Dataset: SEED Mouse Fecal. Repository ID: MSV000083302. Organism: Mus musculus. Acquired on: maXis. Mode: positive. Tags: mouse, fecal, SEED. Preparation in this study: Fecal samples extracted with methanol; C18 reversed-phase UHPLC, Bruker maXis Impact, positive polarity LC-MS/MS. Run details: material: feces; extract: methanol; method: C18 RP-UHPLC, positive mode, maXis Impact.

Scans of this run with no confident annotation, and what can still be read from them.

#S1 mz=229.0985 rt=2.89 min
115.0548 <4> "C9H7+",
128.0497 <6> "C9H6N+",
142.0647 <4> "C10H8N+ (C3H5NO2 lost)",
146.0603 <12> "C9H8NO+ (C4H5NO lost)",
183.0920 <100> "C12H11N2+ (CH2O2 lost)",
184.0064 <7>,
184.0951 <9>,
202.0177 <11>,
220.0301 <6>,
229.0976 <6> "C13H13N2O2+ precursor"
Result: Tentatively CC1=NC(C(=O)O)Cc2c1[nH]c1ccccc21 (C13H12N2O2, [M+H]+). This scan alone may not settle the call. (p = 0.50).
Candidates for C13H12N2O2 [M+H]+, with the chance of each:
CC1=NC(C(=O)O)Cc2c1[nH]c1ccccc21, p=50%
none of these, p=50%

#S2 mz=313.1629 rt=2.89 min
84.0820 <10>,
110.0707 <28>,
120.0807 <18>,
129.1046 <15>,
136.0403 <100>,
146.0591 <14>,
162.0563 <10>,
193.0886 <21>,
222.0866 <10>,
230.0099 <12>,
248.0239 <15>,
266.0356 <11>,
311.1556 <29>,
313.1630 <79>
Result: Fragments with one fitting formula: 84.0820 C5H10N+.

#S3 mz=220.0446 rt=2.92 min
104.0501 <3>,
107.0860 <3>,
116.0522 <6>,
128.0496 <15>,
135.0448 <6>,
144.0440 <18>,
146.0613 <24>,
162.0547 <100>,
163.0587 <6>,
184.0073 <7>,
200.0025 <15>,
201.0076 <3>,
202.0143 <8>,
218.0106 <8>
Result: Probably not a sample metabolite as such: calcium adduct ion, CaC7H16O3S+. (p = 0.55)

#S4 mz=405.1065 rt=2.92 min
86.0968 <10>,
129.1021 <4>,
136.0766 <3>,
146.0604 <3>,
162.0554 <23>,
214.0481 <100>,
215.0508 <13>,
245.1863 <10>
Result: Likely metal adduct ion. (p = 0.56)

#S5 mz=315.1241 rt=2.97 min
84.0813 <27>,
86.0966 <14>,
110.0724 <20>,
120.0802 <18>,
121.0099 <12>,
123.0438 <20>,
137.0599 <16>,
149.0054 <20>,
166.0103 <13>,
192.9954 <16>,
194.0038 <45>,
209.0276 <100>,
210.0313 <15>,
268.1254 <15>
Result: Fragments with one fitting formula: 86.0966 C5H12N+, 84.0813 C5H10N+. Often a marker: 84.0813 (lysine or pipecolate immonium); isomers are possible.

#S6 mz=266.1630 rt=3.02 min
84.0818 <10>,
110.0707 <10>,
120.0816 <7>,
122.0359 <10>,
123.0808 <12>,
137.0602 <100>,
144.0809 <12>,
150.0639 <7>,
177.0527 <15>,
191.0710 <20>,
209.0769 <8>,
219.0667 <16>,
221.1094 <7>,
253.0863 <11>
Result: Fragments with one fitting formula: 120.0816 C8H10N+, 84.0818 C5H10N+.

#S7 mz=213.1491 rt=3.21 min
79.0550 <17> "C6H7+",
81.0716 <3>,
83.0499 <5> "C5H7O+",
91.0546 <9> "C7H7+",
93.0704 <28> "C7H9+",
97.0655 <4>,
105.0696 <3>,
107.0861 <18> "C8H11+",
133.1017 <12> "C10H13+ (C2H8O3 lost)",
135.1171 <100> "C10H15+ (C2H6O3 lost)",
136.1213 <6>,
149.1320 <4> "C11H17+ (CH2O2 + H2O lost)",
177.1275 <3>
Result: The ion is C12H21O3+. This scan alone may not settle the call. (p = 0.97).
Candidates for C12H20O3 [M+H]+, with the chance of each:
Dihydrojasmonic Acid, CCCCCC1C(=O)CCC1CC(=O)O, p=17%
none of these, p=83%

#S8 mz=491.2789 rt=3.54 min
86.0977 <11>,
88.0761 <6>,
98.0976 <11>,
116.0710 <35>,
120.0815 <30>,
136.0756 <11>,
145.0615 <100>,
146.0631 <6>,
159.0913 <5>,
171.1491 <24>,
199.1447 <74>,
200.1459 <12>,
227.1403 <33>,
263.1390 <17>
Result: Fragments with one fitting formula: 120.0815 C8H10N+, 116.0710 C5H10NO2+, 98.0976 C6H12N+, 88.0761 C4H10NO+, 86.0977 C5H12N+. Often a marker: 120.0815 (phenylalanine immonium); isomers are possible.

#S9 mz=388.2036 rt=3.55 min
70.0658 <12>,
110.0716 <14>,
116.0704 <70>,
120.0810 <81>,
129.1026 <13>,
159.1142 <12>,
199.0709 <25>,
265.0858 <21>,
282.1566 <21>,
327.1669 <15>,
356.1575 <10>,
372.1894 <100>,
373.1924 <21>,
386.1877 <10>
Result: Fragments with one fitting formula: 120.0810 C8H10N+, 116.0704 C5H10NO2+, 70.0658 C4H8N+. Often a marker: 120.0810 (phenylalanine immonium); isomers are possible.

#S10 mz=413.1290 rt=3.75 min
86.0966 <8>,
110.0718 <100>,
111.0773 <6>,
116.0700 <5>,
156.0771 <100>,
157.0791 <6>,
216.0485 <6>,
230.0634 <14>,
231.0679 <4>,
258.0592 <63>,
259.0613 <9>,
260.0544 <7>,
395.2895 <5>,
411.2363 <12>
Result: Fragments with one fitting formula: 86.0966 C5H12N+. Tentative formulas, best first: C16H21N4O9+ 0.16.

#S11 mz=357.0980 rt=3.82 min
72.0823 <16>,
122.0347 <12>,
137.0611 <96> "C8H9O2+",
161.0217 <12>,
161.1004 <12>,
163.0407 <34> "C9H7O3+",
181.0497 <24> "C9H9O4+",
223.0595 <16> "C11H11O5+",
297.0777 <100> "C17H13O5+ (C2H4O2 lost)",
298.0819 <27>,
314.0794 <41>,
321.0755 <18> "C19H13O5+ (2 H2O lost)",
355.2034 <14>,
357.1009 <47> "C19H17O7+ precursor"
Result: Best ion formula, uncertain: C19H17O7+. (p = 0.80)

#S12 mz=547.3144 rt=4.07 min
86.0972 <8> "C5H12N+",
116.0708 <11> "C5H10NO2+",
178.0867 <100> "C10H12NO2+",
178.1234 <50> "C11H16NO+",
179.0908 <13>,
179.1279 <7>,
229.1552 <14> "C11H21N2O3+",
291.1711 <47> "C16H23N2O3+",
291.2057 <19>,
292.1742 <9>,
319.1659 <21> "C17H23N2O4+",
319.2002 <13>,
432.2849 <6> "C24H38N3O4+",
468.3122 <8>
Result: Ion C28H43N4O7+, likely [M+H]+ of C28H42N4O7; structure open. This scan alone may not settle the call. (p = 0.88)

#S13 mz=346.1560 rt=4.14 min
93.0691 <10> "C7H9+",
109.1016 <9> "C8H13+",
121.1022 <14> "C9H13+",
130.0656 <8> "C9H8N+",
135.1164 <8>,
144.0801 <8> "C10H10N+",
168.0808 <12> "C12H10N+",
169.0763 <80> "C11H9N2+",
170.0779 <8>,
215.0815 <100> "C12H11N2O2+",
216.0847 <10>,
269.1086 <22> "C19H13N2+ (C2H7NO2 lost)",
283.1226 <35> "C20H15N2+ (CH5NO2 lost)",
284.1251 <10>
Result: Tentatively O=C(O)C1Cc2c([nH]c3ccccc23)C(Cc2c[nH]c3ccccc23)N1 (C21H19N3O2, [M+H]+). Likely class: Harmala alkaloids. (p = 0.54).
Candidates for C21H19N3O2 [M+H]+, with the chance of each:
O=C(O)C1Cc2c([nH]c3ccccc23)C(Cc2c[nH]c3ccccc23)N1, p=54%
O=C(O)C1Cc2c([nH]c3ccccc23)C(Cc2cc3ccccc3[nH]2)N1, p=8%
none of these, p=38%

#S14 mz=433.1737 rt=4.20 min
84.0818 <9> "C5H10N+",
137.0587 <9>,
146.0816 <10> "C6H12NO3+",
157.1007 <10> "C12H13+",
211.0651 <17>,
229.0750 <25>,
247.0884 <16> "C16H11N2O+",
263.0815 <25>,
281.0896 <10>,
333.1761 <16>,
351.1832 <31>,
361.2163 <10>,
369.1904 <15>,
433.1728 <100> "C23H26N2NaO5+ precursor"
Result: The ion is C23H26N2NaO5+. Likely class: Cinnamic acids and derivatives. This ion alone may not settle the call. (p = 0.98)

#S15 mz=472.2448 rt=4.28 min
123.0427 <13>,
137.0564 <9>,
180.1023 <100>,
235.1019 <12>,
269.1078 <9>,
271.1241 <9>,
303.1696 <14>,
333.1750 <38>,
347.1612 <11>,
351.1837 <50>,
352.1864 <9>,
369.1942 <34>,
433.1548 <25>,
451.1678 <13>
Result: No confident match or formula.

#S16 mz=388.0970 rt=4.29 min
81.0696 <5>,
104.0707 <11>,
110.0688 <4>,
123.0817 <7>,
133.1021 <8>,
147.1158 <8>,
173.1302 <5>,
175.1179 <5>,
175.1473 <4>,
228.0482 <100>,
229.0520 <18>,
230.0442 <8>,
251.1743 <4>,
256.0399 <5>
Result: Fragments with one fitting formula: 133.1021 C10H13+, 104.0707 C4H10NO2+.

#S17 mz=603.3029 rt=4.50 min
116.0709 <17> "C5H10NO2+",
120.0818 <13> "C8H10N+",
180.1024 <16> "C10H14NO2+",
200.0936 <21> "C9H14NO4+",
227.1029 <23> "C10H15N2O4+",
228.0890 <9>,
251.1387 <10> "C13H19N2O3+",
263.1393 <31> "C14H19N2O3+",
269.1485 <7>,
295.1651 <10> "C15H23N2O4+",
313.1764 <100> "C15H25N2O5+",
314.1796 <19>,
341.1702 <32>,
488.2413 <9> "C25H34N3O7+"
Result: Best ion formula, uncertain: C30H43N4O9+. (p = 0.53)

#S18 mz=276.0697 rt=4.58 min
170.0614 <17> "C11H8NO+",
173.0595 <27> "C11H9O2+",
184.0536 <16>,
200.0297 <100>,
201.0339 <24>,
202.0092 <54>,
203.0380 <18>,
216.0266 <42>,
216.0478 <71> "C12H10NOS+ (C2H4O2 lost)",
217.0322 <62> "C12H9O2S+ (C2H5NO lost)",
218.0396 <20>,
231.0456 <19> "C13H11O2S+ (CH3NO lost)",
244.0434 <18> "C13H10NO2S+ (CH4O lost)",
245.0504 <60>
Result: Best ion formula, uncertain: C14H14NO3S+. (p = 0.89)

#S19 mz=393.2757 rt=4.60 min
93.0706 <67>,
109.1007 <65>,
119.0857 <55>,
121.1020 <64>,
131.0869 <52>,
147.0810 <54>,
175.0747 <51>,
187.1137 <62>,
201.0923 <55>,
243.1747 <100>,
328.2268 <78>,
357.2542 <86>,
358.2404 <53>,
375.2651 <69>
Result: Mass differences fit H2O to 375.2651, H2O + NH3 to 358.2404, 2 H2O to 357.2542. Tentative formulas, best first: C22H37N2O4+ 0.89. If right, neutral C22H36N2O4, [M+H]+. Under C22H37N2O4+: assigned ions: 375.2651 C22H35N2O3+, 358.2404 C22H32NO3+, 357.2542 C22H33N2O2+, 328.2268 C21H30NO2+, 243.1747 C17H23O+, 201.0923 C13H13O2+, 187.1137 C13H15O+, 175.0747 C11H11O2+, 147.0810 C10H11O+, 131.0869 C10H11+, 121.1020 C9H13+, 119.0857 C9H11+, 109.1007 C8H13+, 93.0706 C7H9+.

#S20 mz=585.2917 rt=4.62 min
116.0703 <19> "C5H10NO2+",
120.0820 <27> "C8H10N+",
149.0609 <11> "C9H9O2+",
182.0813 <37> "C9H12NO3+",
263.1390 <21> "C14H19N2O3+",
267.1702 <12> "C14H23N2O3+",
295.1663 <100> "C15H23N2O4+",
296.1699 <21>,
323.1618 <76>,
324.1656 <16>,
442.2336 <14> "C24H32N3O5+",
485.1237 <22>,
486.1259 <21>,
546.1467 <33>
Result: Ion C30H41N4O8+, likely [M+H]+ of C30H40N4O8; structure open. This scan alone may not settle the call. (p = 0.71)

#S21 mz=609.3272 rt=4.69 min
124.0759 <5> "C7H10NO+",
164.0716 <4>,
180.1027 <100> "C10H14NO2+",
181.1056 <12>,
182.0807 <7> "C9H12NO3+",
303.1710 <30> "C17H23N2O3+",
304.1732 <5>,
484.2459 <10>
Result: Ion C33H45N4O7+, likely [M+H]+ of C33H44N4O7; structure open. Likely class: Tetrapyrroles and derivatives. (p = 0.87).
Candidates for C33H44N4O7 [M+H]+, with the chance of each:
CCC1=C(C)C(Cc2[nH]c(Cc3[nH]c(CC4NC(=O)C(C)=C4CCO)c(C)c3CCC(=O)O)c(CCC(=O)O)c2C)NC1=O, p=30%
CC=C1C(=O)NC(Cc2[nH]c(Cc3[nH]c(=CC4NC(=O)C(C)C4CC)c(=CO)c3CCC(=O)O)c(CCC(=O)O)c2C)C1C, p=4%
CCC1C(=O)NC(Cc2[nH]c(Cc3[nH]c(C=C4NC(=O)C(C)C4CC)c(C)c3CCC(=O)O)c(CCC(=O)O)c2C)C1=CO, p=4%
none of these, p=62%

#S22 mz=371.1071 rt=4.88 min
105.0699 <8> "C8H9+",
119.0860 <9> "C9H11+",
133.1008 <15> "C10H13+",
135.1169 <9>,
145.1018 <14> "C11H13+",
147.1174 <19> "C11H15+",
159.1169 <28> "C12H15+",
161.1336 <17>,
185.1334 <9>,
199.1490 <14>,
228.0484 <100> "C13H10NOS+",
229.0514 <15>,
337.2536 <11>,
355.2630 <34>
Result: Best ion formula, uncertain: C19H19N2O4S+. (p = 0.65)

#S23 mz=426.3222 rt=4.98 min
107.0855 <13> "C8H11+",
119.0868 <12> "C9H11+",
145.1030 <18>,
147.1160 <18> "C11H15+",
159.1182 <35> "C12H15+",
161.1321 <31> "C12H17+",
171.1172 <14> "C13H15+",
173.1326 <17> "C13H17+",
213.1639 <14> "C16H21+",
227.1805 <14> "C17H23+",
337.2518 <39> "C24H33O+ (H11NO4 lost)",
355.2639 <100> "C24H35O2+ (H9NO3 lost)",
356.2689 <26>,
373.2749 <25> "C24H37O3+ (2 H2O + NH3 lost)"
Result: [M+NH4]+ of C24H40O5, probably Muricholic acid, CC(CCC(=O)O)C1CCC2C3C(O)C(O)C4CC(O)CCC4(C)C3CCC12C. Likely class: Steroids and steroid derivatives. (p = 0.72).
Candidates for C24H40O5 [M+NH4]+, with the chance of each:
Muricholic acid, CC(CCC(=O)O)C1CCC2C3C(O)C(O)C4CC(O)CCC4(C)C3CCC12C, p=72%
CC(CCC(=O)O)C1CCC2C3C(O)CC4CC(O)CCC4(C)C3C(O)CC12C, p=5%
none of these, p=23%

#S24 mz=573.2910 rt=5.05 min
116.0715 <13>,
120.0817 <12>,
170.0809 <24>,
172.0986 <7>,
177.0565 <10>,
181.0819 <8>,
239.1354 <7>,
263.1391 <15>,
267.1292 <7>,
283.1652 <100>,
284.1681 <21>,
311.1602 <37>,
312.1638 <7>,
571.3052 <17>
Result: Fragments with one fitting formula: 120.0817 C8H10N+, 116.0715 C5H10NO2+.

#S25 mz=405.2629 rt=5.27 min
119.0871 <21> "C9H11+",
133.1010 <31> "C10H13+",
145.1010 <23> "C11H13+",
147.1168 <36> "C11H15+",
157.1025 <33> "C12H13+",
159.1169 <38> "C12H15+",
185.1336 <19> "C14H17+",
213.1621 <21> "C16H21+",
263.0824 <42>,
335.2366 <53>,
343.2610 <17> "C23H35O2+ (CH2O3 lost)",
353.2474 <100>,
354.2509 <21>,
371.2595 <24>
Result: The ion is C24H37O5+. Likely class: Steroids and steroid derivatives. (p = 0.96)

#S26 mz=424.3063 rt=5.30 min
107.0864 <22> "C8H11+",
109.1014 <28> "C8H13+",
119.0850 <23> "C9H11+",
159.1171 <37> "C12H15+",
185.1316 <26> "C14H17+",
335.2361 <56> "C24H31O+ (H11NO4 lost)",
336.2396 <25>,
353.2481 <96> "C24H33O2+ (H9NO3 lost)",
354.2509 <38>,
355.2619 <80>,
371.2590 <93> "C24H35O3+ (2 H2O + NH3 lost)",
373.2723 <22>,
389.2704 <100> "C24H37O4+ (H2O + NH3 lost)",
390.2696 <32>
Result: Ion C24H42NO5+, likely [M+NH4]+ of C24H38O5; structure open. Likely class: Steroids and steroid derivatives. (p = 0.90)

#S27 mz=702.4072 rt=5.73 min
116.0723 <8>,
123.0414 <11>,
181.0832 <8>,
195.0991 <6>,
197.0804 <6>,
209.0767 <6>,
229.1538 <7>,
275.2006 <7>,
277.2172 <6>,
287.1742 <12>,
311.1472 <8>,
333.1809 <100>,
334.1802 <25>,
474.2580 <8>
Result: Fragments with one fitting formula: 116.0723 C5H10NO2+.

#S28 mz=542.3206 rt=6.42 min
86.0967 <9> "C5H12N+",
104.1072 <48> "C5H14NO+",
105.1099 <4>,
124.9989 <3>,
146.9817 <20> "C2H5NaO4P+",
184.0734 <63>,
185.0772 <3>,
337.2733 <14>,
421.1211 <3>,
483.2471 <100> "C23H41NaO7P+ (C3H9N lost)",
484.2497 <27>,
485.2505 <4>,
526.3270 <3>,
542.3196 <14> "C26H50NNaO7P+ precursor"
Result: Likely the lipid LPC 18:2 (C26H50NO7P, [M+Na]+). (p = 0.81)

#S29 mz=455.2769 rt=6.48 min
95.0863 <6> "C7H11+",
97.1016 <5> "C7H13+",
98.9841 <32> "H4O4P+",
107.0861 <5> "C8H11+",
109.1028 <4> "C8H13+",
121.1012 <3>,
123.0425 <9>,
137.0576 <5>,
149.0979 <5> "C10H13O+",
155.0105 <100> "C3H8O5P+",
156.0146 <4>,
173.0204 <9> "C3H10O6P+",
181.0842 <4>,
313.2739 <17> "C19H37O3+"
Result: Ion C21H44O8P+, likely [M+H]+ of C21H43O8P; structure open. Likely class: Glycerophospholipids. This scan alone may not settle the call. (p = 0.92).
Candidates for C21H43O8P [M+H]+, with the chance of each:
CCCCCCCCCCCCCCCC(=O)OCC(O)COP(=O)(O)OCCO (in silico), p=16%
CCCCCCCCCCCCCC(=O)OCC(O)COP(=O)(O)OCC(O)CC, p=6%
CCCCCCCCCCCCCCCC(=O)OCC(COP(=O)(O)O)OCCO, p=4%
none of these, p=74%
